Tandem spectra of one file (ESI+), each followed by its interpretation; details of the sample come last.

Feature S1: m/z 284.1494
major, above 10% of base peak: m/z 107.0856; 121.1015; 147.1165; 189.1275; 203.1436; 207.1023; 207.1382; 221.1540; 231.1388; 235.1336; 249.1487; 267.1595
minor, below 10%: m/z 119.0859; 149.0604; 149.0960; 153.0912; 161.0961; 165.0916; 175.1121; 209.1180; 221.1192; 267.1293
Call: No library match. No formula scored well. By mass alone: 165.0916 C10H13O2+, 149.0960 C10H13O+, 147.1165 C11H15+, 121.1015 C9H13+, 119.0859 C9H11+, 107.0856 C8H11+. tR 7.6 min.

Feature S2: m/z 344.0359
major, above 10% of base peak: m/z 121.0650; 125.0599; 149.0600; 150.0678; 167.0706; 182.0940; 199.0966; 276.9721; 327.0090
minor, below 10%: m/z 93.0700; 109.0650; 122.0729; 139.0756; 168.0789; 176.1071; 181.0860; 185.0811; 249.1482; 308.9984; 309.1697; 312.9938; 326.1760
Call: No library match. Ranked ion formulas (unconfirmed): C14H15ClNO5S+ (91% of fragment height). Precursor loses NH3 to 327.0090. By mass alone: 125.0599 C7H9O2+, 121.0650 C8H9O+, 109.0650 C7H9O+, 93.0700 C7H9+. tR 7.6 min.

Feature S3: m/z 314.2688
major, above 10% of base peak: m/z 128.1436 [C8H18N+ (C10H18O3 lost)]; 168.1384 [C10H18NO+ (C8H18O2 lost)]; 186.1492 [C10H20NO2+ (C8H16O lost)]; 219.1023; 219.1383; 247.1337; 265.1075; 265.1436; 279.1588; 297.1707
minor, below 10%: m/z 127.1121 [C8H15O+ (C10H21NO2 lost)]; 159.1173 [C12H15+ (C6H21NO3 lost)]; 173.1330; 201.1282; 205.0870; 205.1231; 233.1539; 237.1127; 251.1651; 279.1236; 279.2317 [C18H31O2+ (H2O + NH3 lost)]; 297.1348
Call: Ion C18H36NO3+, likely [M+H]+ of C18H35NO3; structure open. tR 7.6 min.

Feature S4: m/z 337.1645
major, above 10% of base peak: m/z 99.0806 [C6H11O+]; 107.0857 [C8H11+]; 109.0650 [C7H9O+]; 117.0549 [C5H9O3+]; 133.1013 [C10H13+]; 141.0913 [C8H13O2+ (C10H12O4 lost)]; 142.0946; 151.0755 [C9H11O2+ (C9H14O4 lost)]; 171.1171 [C13H15+ (C5H10O6 lost)]; 185.1326 [C14H17+ (C4H8O6 lost)]; 213.1276 [C15H17O+ (C3H8O5 lost)]; 217.1231 [C14H17O2+ (C4H8O4 lost)]; 231.1388 [C15H19O2+ (C3H6O4 lost)]; 235.1330 [C14H19O3+ (C4H6O3 lost)]; 245.1177 [C15H17O3+ (C3H8O3 lost)]; 245.1536 [C16H21O2+ (C2H4O4 lost)]; 259.1335 [C16H19O3+ (C2H6O3 lost)]; 301.1797; 305.1385 [C17H21O5+ (CH4O lost)]; 319.1548 [C18H23O5+ (H2O lost)]; 319.1892; 337.1631 [C18H25O6+ (precursor)]
Call: Tentative composition C18H25O6+. tR 7.7 min.

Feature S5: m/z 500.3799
major, above 10% of base peak: m/z 117.0912 [C6H13O2+]; 175.1333 [C9H19O3+]; 233.1750 [C12H25O4+]; 447.3475
minor, below 10%: m/z 97.0651; 99.0807 [C6H11O+]; 101.0962; 115.0756 [C6H11O2+]; 131.0705; 133.1016; 291.2162; 309.2279 [C15H33O6+ (C9H21NO3 lost)]; 465.2134; 483.3557
Call: Likely PPG (8), CC(O)COC(C)COC(C)COC(C)COC(C)COC(C)COC(C)COC(C)CO (C24H50O9, [M+NH4]+). Likely class: Organooxygen compounds. tR 7.7 min.
Chance of each structure for C24H50O9 [M+NH4]+: PPG (8), CC(O)COC(C)COC(C)COC(C)COC(C)COC(C)COC(C)COC(C)CO (0.75) | OCCCOCCCOCCCOCCCOCCCOCCCOCCCOCCCO (0.05) | CC(O)COC(C)COC(C)COC(C)COCC(C)OCC(C)OCC(C)OCC(C)O (0.04) | other (0.16)

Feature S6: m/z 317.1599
major, above 10% of base peak: m/z 97.0649 [C6H9O+]; 123.0444 [C7H7O2+ (C8H18O5 lost)]; 141.0548 [C7H9O3+ (C8H16O4 lost)]; 159.0656 [C7H11O4+ (C8H14O3 lost)]; 187.0604 [C8H11O5+ (C7H14O2 lost)]; 197.1173 [C11H17O3+ (C4H8O4 lost)]; 239.1263; 243.1229 [C12H19O5+ (C3H6O2 lost)]; 257.1382 [C13H21O5+ (C2H4O2 lost)]; 285.1315
minor, below 10%: m/z 99.0442 [C5H7O2+]; 109.1012 [C8H13+]; 137.0600 [C8H9O2+ (C7H16O5 lost)]; 139.0755 [C8H11O2+ (C7H14O5 lost)]; 155.0704 [C8H11O3+ (C7H14O4 lost)]; 157.1020 [C12H13+ (C3H12O7 lost)]; 183.0653 [C9H11O4+ (C6H14O3 lost)]; 195.1382 [C12H19O2+ (C3H6O5 lost)]; 219.1020 [C13H15O3+ (C2H10O4 lost)]; 225.1110; 253.1417; 299.1636
Call: Ion C15H25O7+, likely [M+H]+ of C15H24O7; structure open. tR 7.7 min.

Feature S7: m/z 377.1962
major, above 10% of base peak: m/z 81.0702 [C6H9+]; 93.0704 [C7H9+]; 107.0861 [C8H11+]; 123.0807 [C8H11O+]; 133.1015 [C10H13+]; 145.1019 [C11H13+]; 147.0812 [C10H11O+]; 147.1174 [C11H15+]; 171.1165 [C13H15+]; 173.0971 [C12H13O+]; 175.1118 [C12H15O+]; 187.1131; 229.1235 [C15H17O2+ (C6H12O4 lost)]; 285.1498 [C18H21O3+ (C3H8O3 lost)]; 299.1655 [C19H23O3+ (C2H6O3 lost)]; 313.1819; 327.1606 [C20H23O4+ (CH6O2 lost)]; 331.1911 [C20H27O4+ (CH2O2 lost)]; 341.1761 [C21H25O4+ (2 H2O lost)]; 345.1718; 359.1870 [C21H27O5+ (H2O lost)]; 377.1967 [C21H29O6+ (precursor)]
Call: Ion C21H29O6+, likely [M+H]+ of C21H28O6; structure open. tR 7.7 min.

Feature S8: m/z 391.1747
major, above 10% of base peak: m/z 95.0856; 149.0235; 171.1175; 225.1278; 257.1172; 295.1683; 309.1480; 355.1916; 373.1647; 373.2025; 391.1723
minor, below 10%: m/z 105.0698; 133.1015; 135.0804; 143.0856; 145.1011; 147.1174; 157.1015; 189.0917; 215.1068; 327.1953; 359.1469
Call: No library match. Ranked ion formulas (unconfirmed): C21H27O7+ (80% of fragment height). Top candidate: [M+H]+ of C21H26O7. If C21H27O7+: fragment formulas: 373.1647 C21H25O6+, 309.1480 C20H21O3+, 257.1172 C16H17O3+, 225.1278 C16H17O+, 215.1068 C14H15O2+, 189.0917 C12H13O2+, 171.1175 C13H15+, 157.1015 C12H13+, 149.0235 C8H5O3+, 147.1174 C11H15+, 145.1011 C11H13+, 143.0856 C11H11+, 135.0804 C9H11O+, 133.1015 C10H13+, 105.0698 C8H9+, 95.0856 C7H11+. Precursor loses H2O to 373.1647. tR 7.8 min.

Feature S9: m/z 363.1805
major, above 10% of base peak: m/z 81.0702 [C6H9+]; 95.0859 [C7H11+]; 105.0701 [C8H9+]; 119.0858 [C9H11+]; 137.1329 [C10H17+]; 157.1021 [C12H13+]; 168.9511; 188.9231; 243.1377 [C16H19O2+ (C4H8O4 lost)]; 271.1696 [C18H23O2+ (C2H4O4 lost)]; 285.1487 [C18H21O3+ (C2H6O3 lost)]; 299.1648 [C19H23O3+ (CH2O2 + H2O lost)]; 317.1739 [C19H25O4+ (CH2O2 lost)]; 327.1596 [C20H23O4+ (2 H2O lost)]; 331.1547 [C19H23O5+ (CH4O lost)]; 345.1705 [C20H25O5+ (H2O lost)]; 363.1797 [C20H27O6+ (precursor)]
minor, below 10%: m/z 107.0859 [C8H11+]; 185.1327 [C14H17+ (C6H10O6 lost)]; 211.1122 [C15H15O+ (C5H12O5 lost)]; 239.1430 [C17H19O+ (C3H8O5 lost)]; 257.1542 [C17H21O2+ (C3H6O4 lost)]
Call: Ion C20H27O6+, likely [M+H]+ of C20H26O6; structure open. tR 7.8 min.

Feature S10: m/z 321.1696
major, above 10% of base peak: m/z 93.0703 [C7H9+]; 133.1016 [C10H13+ (C8H12O5 lost)]; 143.0860 [C11H11+ (C7H14O5 lost)]; 157.1022 [C12H13+ (C6H12O5 lost)]; 171.1178 [C13H15+ (C5H10O5 lost)]; 173.1331 [C13H17+ (C5H8O5 lost)]; 175.1131; 187.1118 [C13H15O+ (C5H10O4 lost)]; 201.1287 [C14H17O+ (C4H8O4 lost)]; 215.1433 [C15H19O+ (C3H6O4 lost)]; 229.1241; 243.1379 [C16H19O2+ (C2H6O3 lost)]; 247.0969 [C14H15O4+ (C4H10O lost)]; 257.1548 [C17H21O2+ (CH2O2 + H2O lost)]; 261.1490 [C16H21O3+ (C2H4O2 lost)]; 275.1651 [C17H23O3+ (CH2O2 lost)]; 285.1505; 289.1439 [C17H21O4+ (CH4O lost)]; 303.1601 [C18H23O4+ (H2O lost)]; 303.1966; 304.1610; 321.1701 [C18H25O5+ (precursor)]
Call: Ion C18H25O5+, likely [M+H]+ of C18H24O5; structure open. tR 7.9 min.

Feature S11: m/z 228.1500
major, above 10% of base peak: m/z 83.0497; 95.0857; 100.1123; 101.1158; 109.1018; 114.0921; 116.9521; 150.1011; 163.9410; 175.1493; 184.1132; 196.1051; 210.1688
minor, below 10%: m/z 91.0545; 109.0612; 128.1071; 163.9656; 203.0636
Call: Tentative composition C14H18N3+. A better scan would help confirm this. tR 7.9 min.

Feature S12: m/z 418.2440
major, above 10% of base peak: m/z 206.1542 [C13H20NO+]; 224.1649 [C13H22NO2+ (C7H14O6 lost)]; 238.1804 [C14H24NO2+ (C6H12O6 lost)]; 294.1696
minor, below 10%: m/z 95.0494; 103.0391 [C4H7O3+]; 107.0858; 164.1069 [C10H14NO+]; 195.1382 [C12H19O2+]; 256.1907; 319.1551; 326.1960 [C17H28NO5+ (C3H8O3 lost)]
Call: Tentative composition C20H36NO8+. tR 7.9 min.

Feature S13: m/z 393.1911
major, above 10% of base peak: m/z 95.0859 [C7H11+]; 105.0702 [C8H9+]; 107.0858 [C8H11+]; 119.0860 [C9H11+]; 121.1014 [C9H13+]; 133.1021 [C10H13+]; 143.0860 [C11H11+]; 159.1177 [C12H15+]; 201.0923 [C13H13O2+ (C8H16O5 lost)]; 201.1283 [C14H17O+ (C7H12O6 lost)]; 209.1339; 213.1289; 269.1544 [C18H21O2+ (C3H8O5 lost)]; 297.1487 [C19H21O3+ (C2H8O4 lost)]; 315.1603 [C19H23O4+ (C2H6O3 lost)]; 329.1766; 343.1554 [C20H23O5+ (CH6O2 lost)]; 347.1871 [C20H27O5+ (CH2O2 lost)]; 361.1665 [C20H25O6+ (CH4O lost)]; 375.1806 [C21H27O6+ (H2O lost)]; 375.2177; 393.1900 [C21H29O7+ (precursor)]
Call: Ion C21H29O7+, likely [M+H]+ of C21H28O7; structure open. Likely class: Prenol lipids. tR 7.9 min.

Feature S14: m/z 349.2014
major, above 10% of base peak: m/z 105.0705 [C8H9+]; 107.0859 [C8H11+]; 119.0856 [C9H11+]; 121.1019 [C9H13+]; 133.1019 [C10H13+]; 145.1021 [C11H13+]; 157.1021 [C12H13+ (C8H16O5 lost)]; 183.1182; 215.1087; 229.1223 [C15H17O2+ (C5H12O3 lost)]; 243.1380 [C16H19O2+ (C4H10O3 lost)]; 271.1344 [C17H19O3+ (C3H10O2 lost)]; 271.1686 [C18H23O2+ (C2H6O3 lost)]; 285.1856 [C19H25O2+ (CH2O2 + H2O lost)]; 289.1451 [C17H21O4+ (C3H8O lost)]; 289.1816; 303.1601 [C18H23O4+ (C2H6O lost)]; 313.1812 [C20H25O3+ (2 H2O lost)]; 317.1396; 331.1549; 331.1922 [C20H27O4+ (H2O lost)]; 349.2018 [C20H29O5+ (precursor)]
Call: Ion C20H29O5+, likely [M+H]+ of C20H28O5; structure open. tR 7.9 min.
Chance of each structure for C20H28O5 [M+H]+: Tricholomalide B, C=C(CO)C1(O)C=C2C(=O)CC(C(C)C)C2(C)CC2OC(=O)CC21C (0.06) | Tricholomalide A, C=C1COC2C3C(=O)CC(C(C)C)C3(C)CC3OC(=O)CC3(C)C12O (0.05) | other (0.89)

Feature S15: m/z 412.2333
major, above 10% of base peak: m/z 107.0496 [C7H7O+]; 109.1017 [C8H13+]; 191.1075 [C12H15O2+]; 257.1180; 278.1296 [C19H18O2+•]; 299.1645 [C19H23O3+ (C2H11NO4 lost)]; 303.1600 [C18H23O4+ (C3H11NO3 lost)]; 317.1398 [C18H21O5+ (C3H13NO2 lost)]; 317.1759 [C19H25O4+ (C2H9NO3 lost)]; 327.1609 [C20H23O4+ (CH11NO3 lost)]; 331.1915 [C20H27O4+ (CH7NO3 lost)]; 335.1493 [C18H23O6+ (C3H11NO lost)]; 335.1865 [C19H27O5+ (C2H7NO2 lost)]; 345.1709 [C20H25O5+ (CH9NO2 lost)]; 349.1659 [C19H25O6+ (C2H9NO lost)]; 359.1862 [C21H27O5+ (2 H2O + NH3 lost)]; 363.1422; 363.1822 [C20H27O6+ (CH7NO lost)]; 377.1602; 377.2006; 395.1639; 395.2097
Call: Ion C21H34NO7+, likely [M+NH4]+ of C21H30O7; structure open. tR 7.9 min.

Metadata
Source given for the study: environmental samples
MS platform: Q Exactive
Study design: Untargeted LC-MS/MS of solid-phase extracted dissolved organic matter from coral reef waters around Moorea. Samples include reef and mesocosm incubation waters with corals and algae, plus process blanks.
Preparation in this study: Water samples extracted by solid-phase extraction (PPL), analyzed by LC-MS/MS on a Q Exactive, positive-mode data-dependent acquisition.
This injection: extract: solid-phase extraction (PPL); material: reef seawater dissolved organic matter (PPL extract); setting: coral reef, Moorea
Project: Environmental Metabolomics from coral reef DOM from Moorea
